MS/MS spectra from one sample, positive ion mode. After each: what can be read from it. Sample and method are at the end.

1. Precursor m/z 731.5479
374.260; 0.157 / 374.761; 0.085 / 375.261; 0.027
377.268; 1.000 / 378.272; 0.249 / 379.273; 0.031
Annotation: Likely the lipid MG 18:2 (C21H38O4, [2M+Na]+). Another ion of the same compound would help confirm this. It comes off at 492 s.

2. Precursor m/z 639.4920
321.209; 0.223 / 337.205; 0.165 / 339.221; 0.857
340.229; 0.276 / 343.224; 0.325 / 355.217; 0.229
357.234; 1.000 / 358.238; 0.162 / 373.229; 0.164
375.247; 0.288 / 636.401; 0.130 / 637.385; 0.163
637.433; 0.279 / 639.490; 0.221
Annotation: Ion formula probably C36H67N2O7+. The call may need more than this one scan. It comes off at 467 s.
Peak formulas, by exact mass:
m/z 340.229 C22H30NO2+
m/z 375.247 C18H35N2O6+
m/z 639.490 precursor
Candidates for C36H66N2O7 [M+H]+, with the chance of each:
CC(C)CCCCCCCC=CCCC(=O)OC(CCCCCCCCCCC(C)C)CC(=O)NCC(=O)NC(CO)C(=O)O: 16%
CCCCCC=CCCCCCCCC(=O)OC(CCCCCCCC)CCCCCCC(=O)NCC(=O)NC(CO)C(=O)O: 6%
other: 78%

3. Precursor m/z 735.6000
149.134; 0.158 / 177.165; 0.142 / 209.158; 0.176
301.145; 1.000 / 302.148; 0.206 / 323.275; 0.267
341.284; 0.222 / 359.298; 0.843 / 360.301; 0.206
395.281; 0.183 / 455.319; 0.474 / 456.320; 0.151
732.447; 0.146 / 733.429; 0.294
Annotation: Ion formula probably C48H79O5+. It comes off at 453 s.
Peak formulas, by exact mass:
m/z 149.134 C11H17+
m/z 177.165 C13H21+
m/z 301.145 C18H21O4+
m/z 323.275 C24H35+
m/z 341.284 C24H37O+
m/z 359.298 C24H39O2+
m/z 395.281 C23H39O5+
m/z 455.319 C29H43O4+
Candidates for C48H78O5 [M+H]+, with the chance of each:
CC(CCC(=O)OC1CCC2(C)C(CCC3C2CCC2(C)C(C(C)CCC(=O)O)CCC32)C1)C1CCC2C3CCC4CC(O)CCC4(C)C3CCC12C: 11%
other: 89%

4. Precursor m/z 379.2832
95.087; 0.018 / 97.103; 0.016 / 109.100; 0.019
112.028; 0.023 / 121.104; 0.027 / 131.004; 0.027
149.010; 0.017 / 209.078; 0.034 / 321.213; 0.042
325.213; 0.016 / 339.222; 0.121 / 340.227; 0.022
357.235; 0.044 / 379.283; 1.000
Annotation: Ion formula C21H40NaO4+; adduct and structure open. Another ion of the same compound would help confirm this. It comes off at 519 s.

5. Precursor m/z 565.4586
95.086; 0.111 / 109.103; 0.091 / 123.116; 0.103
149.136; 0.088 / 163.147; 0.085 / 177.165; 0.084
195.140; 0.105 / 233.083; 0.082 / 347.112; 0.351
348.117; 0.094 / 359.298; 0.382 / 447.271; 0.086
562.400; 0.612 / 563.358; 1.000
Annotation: Fragments with one fitting formula: 109.103 C8H13+, 95.086 C7H11+. No formula scored well. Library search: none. It comes off at 453 s.

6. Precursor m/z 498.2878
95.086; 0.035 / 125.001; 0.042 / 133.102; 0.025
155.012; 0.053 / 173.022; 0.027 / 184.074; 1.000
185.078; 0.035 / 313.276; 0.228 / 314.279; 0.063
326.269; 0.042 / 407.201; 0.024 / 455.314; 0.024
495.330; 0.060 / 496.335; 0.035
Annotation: A weak lead: LPS 16:0, C22H44NO9P, [M+H]+. It comes off at 415 s.
Peak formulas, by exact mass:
m/z 125.001 C2H6O4P+
m/z 184.074 C5H15NO4P+
m/z 313.276 C19H37O3+
m/z 326.269 C19H36NO3+

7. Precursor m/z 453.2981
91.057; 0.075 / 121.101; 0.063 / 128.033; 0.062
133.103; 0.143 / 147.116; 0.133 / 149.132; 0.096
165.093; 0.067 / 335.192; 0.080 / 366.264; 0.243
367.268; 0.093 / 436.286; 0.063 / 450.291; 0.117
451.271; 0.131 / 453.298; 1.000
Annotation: C22H42N2NaO6+; most likely C22H42N2O6 as [M+Na]+. No structure assigned. A better scan would help confirm this. It comes off at 427 s.
Peak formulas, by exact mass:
m/z 121.101 C9H13+
m/z 133.103 C10H13+
m/z 165.093 C10H13O2+
m/z 335.192 C16H28N2NaO4+
m/z 453.298 precursor
Candidates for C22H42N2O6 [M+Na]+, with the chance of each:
N-3-hydroxy-13-methyl-hexadecanoyl glycyl-serine, CC(C)CCCCCCCCCCCC(O)CC(=O)NCC(=O)NC(CO)C(=O)O: 8%
CCCCCCCCCCCCCCCC(=O)NC(CO)C(=O)NC(CO)C(=O)O (in silico): 4%
other: 88%

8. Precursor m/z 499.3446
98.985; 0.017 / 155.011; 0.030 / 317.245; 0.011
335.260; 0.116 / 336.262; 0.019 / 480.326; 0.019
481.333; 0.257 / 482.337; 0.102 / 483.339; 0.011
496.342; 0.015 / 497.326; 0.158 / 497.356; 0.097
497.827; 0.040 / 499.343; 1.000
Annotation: Precursor loses H2O to 481.333. Ranked ion formulas (unconfirmed): C24H52O8P+, score 0.11. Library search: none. It comes off at 463 s.

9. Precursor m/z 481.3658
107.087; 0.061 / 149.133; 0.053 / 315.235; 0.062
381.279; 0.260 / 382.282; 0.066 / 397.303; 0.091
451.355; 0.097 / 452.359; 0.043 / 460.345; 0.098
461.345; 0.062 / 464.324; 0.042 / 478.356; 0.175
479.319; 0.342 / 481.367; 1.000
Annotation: Precursor loses CH2O to 451.355. Fragments with one fitting formula: 107.087 C8H11+. No formula scored well. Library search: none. It comes off at 495 s.

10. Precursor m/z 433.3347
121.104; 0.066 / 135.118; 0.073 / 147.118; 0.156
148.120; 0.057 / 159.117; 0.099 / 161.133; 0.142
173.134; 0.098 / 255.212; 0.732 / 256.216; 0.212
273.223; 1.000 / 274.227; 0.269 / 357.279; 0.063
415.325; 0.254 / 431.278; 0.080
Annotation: [M+H]+ of C27H44O4; a weak lead is Barbourgenin, CC1C2C(CC3C4CCC5CC(O)CCC5(C)C4CCC32C)OC12CCC(CO)CO2 or something close to it. It comes off at 432 s.
Peak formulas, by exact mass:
m/z 135.118 C10H15+
m/z 147.118 C11H15+
m/z 159.117 C12H15+
m/z 161.133 C12H17+
m/z 173.134 C13H17+
m/z 255.212 C19H27+
m/z 273.223 C19H29O+
m/z 357.279 C24H37O2+ loss of C3H8O2
m/z 415.325 C27H43O3+ loss of H2O

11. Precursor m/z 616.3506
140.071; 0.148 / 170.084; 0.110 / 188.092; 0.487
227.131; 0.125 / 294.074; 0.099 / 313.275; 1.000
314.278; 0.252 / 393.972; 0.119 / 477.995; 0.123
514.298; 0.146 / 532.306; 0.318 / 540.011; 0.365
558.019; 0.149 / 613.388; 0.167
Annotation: C27H55NO12P+; most likely C27H54NO12P as [M+H]+. No structure assigned. Class: Glycerophospholipids. It comes off at 411 s.
Peak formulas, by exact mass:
m/z 140.071 C7H10NO2+
m/z 188.092 C8H14NO4+
m/z 313.275 C19H37O3+
m/z 532.306 C26H47NO8P+ loss of CH8O4
Candidates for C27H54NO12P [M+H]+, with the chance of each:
CCCCCCCCCCCCCCCC(=O)OCC(O)COP(=O)(O)OCCNCC1(O)OCC(O)C(O)C1O: 41%
CCCCCCCCCCCCCCCC(=O)OC(CO)COP(=O)(O)OCCNCC1(O)OCC(O)C(O)C1O: 13%
other: 46%

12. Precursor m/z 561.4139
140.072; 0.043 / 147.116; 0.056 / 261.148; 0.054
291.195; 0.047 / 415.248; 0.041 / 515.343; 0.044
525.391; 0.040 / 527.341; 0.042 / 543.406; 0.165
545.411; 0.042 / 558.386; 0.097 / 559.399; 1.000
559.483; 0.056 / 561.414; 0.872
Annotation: Precursor loses H2O to 543.406. Ranked ion formulas (unconfirmed): C29H57N2O8+, score 0.46. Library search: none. It comes off at 505 s.

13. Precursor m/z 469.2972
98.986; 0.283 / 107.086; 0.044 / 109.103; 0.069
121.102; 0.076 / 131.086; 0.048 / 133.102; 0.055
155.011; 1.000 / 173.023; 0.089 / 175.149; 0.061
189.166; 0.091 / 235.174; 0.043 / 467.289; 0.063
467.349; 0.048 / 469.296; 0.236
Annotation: C27H42NaO5+; most likely C27H42O5 as [M+Na]+. No structure assigned. Another ion of the same compound would help confirm this. It comes off at 445 s.
Peak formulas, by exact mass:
m/z 107.086 C8H11+
m/z 109.103 C8H13+
m/z 121.102 C9H13+
m/z 131.086 C10H11+
m/z 133.102 C10H13+
m/z 175.149 C13H19+
m/z 189.166 C14H21+
m/z 469.296 precursor

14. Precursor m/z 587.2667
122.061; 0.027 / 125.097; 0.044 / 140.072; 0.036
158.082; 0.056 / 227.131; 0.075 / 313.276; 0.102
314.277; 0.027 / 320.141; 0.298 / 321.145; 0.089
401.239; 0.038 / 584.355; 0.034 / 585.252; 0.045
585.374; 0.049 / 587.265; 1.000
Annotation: No formula scored well. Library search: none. It comes off at 416 s.

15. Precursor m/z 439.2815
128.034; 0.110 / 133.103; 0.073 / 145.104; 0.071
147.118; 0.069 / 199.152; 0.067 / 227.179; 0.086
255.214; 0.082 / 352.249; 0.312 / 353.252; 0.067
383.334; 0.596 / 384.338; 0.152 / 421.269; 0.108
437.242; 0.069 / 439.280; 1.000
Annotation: Precursor loses H2O to 421.269. No formula scored well. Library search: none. It comes off at 410 s.

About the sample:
Species: Homo sapiens
Acquired on: maXis
Study design: Human fecal samples analysed by untargeted LC-MS metabolomics.
Preparation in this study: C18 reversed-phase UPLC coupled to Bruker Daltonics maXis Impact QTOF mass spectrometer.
This injection: material: feces; method: C18 reversed-phase UPLC, Bruker maXis Impact QTOF
Study: ONR - Human- QTOF
